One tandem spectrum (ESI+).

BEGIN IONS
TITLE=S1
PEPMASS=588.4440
100.1109 521 C6H14N+
102.0663 754 C3H8N3O+
124.0800 576
133.0855 999
144.0764 213 C5H10N3O2+
146.0930 315
155.0988 161
166.0901 134
177.1127 370
213.1603 108
227.1755 133
340.2595 618
341.2630 153
467.3593 187
END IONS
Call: C33H58N5O4+; most likely C33H57N5O4 as [M+H]+. No structure assigned. Observed at 481 s.
Structure candidates for C33H57N5O4 [M+H]+, most likely first: 11% CNC(CC(C)C)C(=O)NC(C(=O)N(C)C(C(=O)N(C)C(CC(C)C)C(=O)NCCc1ccccc1)C(C)C)C(C)C | 89% not listed

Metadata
Organism: Photorhabdus or Xenorhabdus
MS platform: impact
Preparation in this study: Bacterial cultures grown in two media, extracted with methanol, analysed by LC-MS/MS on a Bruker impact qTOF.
Method: Bruker impact qTOF LC-MS/MS
Material: bacterial culture extract
Extract: methanol
Title: PhotoXeno Thai screen
Tags: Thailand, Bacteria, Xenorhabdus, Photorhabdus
